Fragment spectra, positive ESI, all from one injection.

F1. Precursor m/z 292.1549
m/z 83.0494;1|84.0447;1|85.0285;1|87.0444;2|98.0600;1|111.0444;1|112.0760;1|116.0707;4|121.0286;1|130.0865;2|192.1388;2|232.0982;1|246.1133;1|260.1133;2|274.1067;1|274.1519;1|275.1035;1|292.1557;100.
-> Composition C16H22NO4+; not identified further. This scan alone may not settle the call. Estimated probability 0.92. Retention 1.2 min.
Ranked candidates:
- O=C1CC2CC3C(=O)C4(O)N5CCCC13C4(C2)C(O)CC5 as [M+H]+ (0.05)
- CC1(O)CC(=O)C23CCC4N5CCC(O5)C42C(=O)CC3C1 as [M+H]+ (0.04)
- CC1CC23N4CCCC2(O)C2CC(C(=O)O2)C13C(O)C(O)C4 as [M+H-H2O]+ (in silico) (0.04)
- none of these (0.87)
Peaks:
- 292.1557 C16H22NO4+ precursor
- 246.1133 C14H16NO3+ (C2H6O lost)
- 232.0982 C13H14NO3+ (C3H8O lost)
- 192.1388 C12H18NO+
- 130.0865 C6H12NO2+
- 121.0286 C7H5O2+
- 116.0707 C5H10NO2+
- 112.0760 C6H10NO+
- 111.0444 C6H7O2+
- 98.0600 C5H8NO+
- 87.0444 C4H7O2+
- 85.0285 C4H5O2+
- 84.0447 C4H6NO+
- 83.0494 C5H7O+

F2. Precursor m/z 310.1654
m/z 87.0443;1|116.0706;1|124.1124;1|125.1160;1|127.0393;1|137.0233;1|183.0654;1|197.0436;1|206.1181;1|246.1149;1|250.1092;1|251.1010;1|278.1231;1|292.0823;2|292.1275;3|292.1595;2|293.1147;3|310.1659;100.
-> Tentative composition C16H24NO5+. This scan alone may not settle the call. Retention 1.2 min.

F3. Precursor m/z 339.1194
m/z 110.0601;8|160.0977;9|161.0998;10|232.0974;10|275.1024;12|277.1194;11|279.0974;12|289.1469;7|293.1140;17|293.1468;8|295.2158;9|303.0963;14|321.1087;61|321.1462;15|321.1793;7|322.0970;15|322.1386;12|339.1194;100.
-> Tentative composition C15H19N2O7+. Estimated probability 0.78. Retention 1.2 min.
Ranked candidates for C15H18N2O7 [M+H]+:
- COc1cc(N2C(=O)NC(CCC(=O)O)C2=O)cc(OC)c1OC (0.29)
- none of these (0.71)
Peaks:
- 339.1194 C15H19N2O7+ precursor
- 321.1087 C15H17N2O6+ (H2O lost)
- 293.1140 C14H17N2O5+ (CH2O2 lost)
- 279.0974 C13H15N2O5+ (C2H4O2 lost)
- 277.1194 C14H17N2O4+ (CH2O3 lost)
- 275.1024 C14H15N2O4+ (CH2O2 + H2O lost)
- 232.0974 C13H14NO3+
- 160.0977 C7H14NO3+
- 110.0601 C6H8NO+

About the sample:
Source given for the study: environmental samples
Instrument: Q Exactive
Preparation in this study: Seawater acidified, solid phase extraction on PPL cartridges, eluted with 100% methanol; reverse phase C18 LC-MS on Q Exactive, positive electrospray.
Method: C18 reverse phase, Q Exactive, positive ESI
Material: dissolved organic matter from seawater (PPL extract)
Extract: solid phase extraction (PPL), methanol
Project: Lab ETNP 2017 and 2018
MassIVE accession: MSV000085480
